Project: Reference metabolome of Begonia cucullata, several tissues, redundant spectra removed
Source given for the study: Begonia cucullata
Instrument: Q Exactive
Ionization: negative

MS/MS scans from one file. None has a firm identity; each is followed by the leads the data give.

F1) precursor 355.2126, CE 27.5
57.0345/20 [C3H5O-], 59.0138/23 [C2H3O2-], 61.9882/14, 71.0138/16 [C3H3O2-], 85.0295/100 [C4H5O2-], 97.0295/11 [C5H5O2-], 107.0501/25 [C7H7O-], 123.0815/17 [C8H11O-]
125.0605/14 [C7H9O2-], 125.0974/25 [C8H13O-], 129.0194/10 [C5H5O4-], 135.0817/20 [C9H11O-], 147.0305/11 [C5H7O5-], 185.1183/21 [C10H17O3-], 191.0195/26, 199.0975/12 [C10H15O4-]
209.0299/43, 239.1287/11 [C13H19O4-], 243.1746/17, 305.1749/15, 319.1909/19, 355.2129/12 [C19H31O6- precursor]
Best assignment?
Tentative composition C19H31O6-.

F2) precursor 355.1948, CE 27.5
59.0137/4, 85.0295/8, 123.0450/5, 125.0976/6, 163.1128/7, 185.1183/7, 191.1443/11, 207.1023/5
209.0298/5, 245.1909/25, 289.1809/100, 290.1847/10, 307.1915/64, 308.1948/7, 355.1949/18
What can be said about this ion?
Mass differences fit CH4S to 307.1915. By mass alone: 163.1128 C11H15O-, 125.0976 C8H13O-, 85.0295 C4H5O2-. Tentative formulas, best first: C19H31O4S-, score 0.50. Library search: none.

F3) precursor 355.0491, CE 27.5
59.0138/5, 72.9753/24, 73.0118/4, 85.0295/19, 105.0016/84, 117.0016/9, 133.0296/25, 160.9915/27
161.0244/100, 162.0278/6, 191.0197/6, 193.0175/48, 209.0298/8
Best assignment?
By mass alone: 85.0295 C4H5O2-. Tentative formulas, best first: C15H15O8S-, score 0.48. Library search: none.
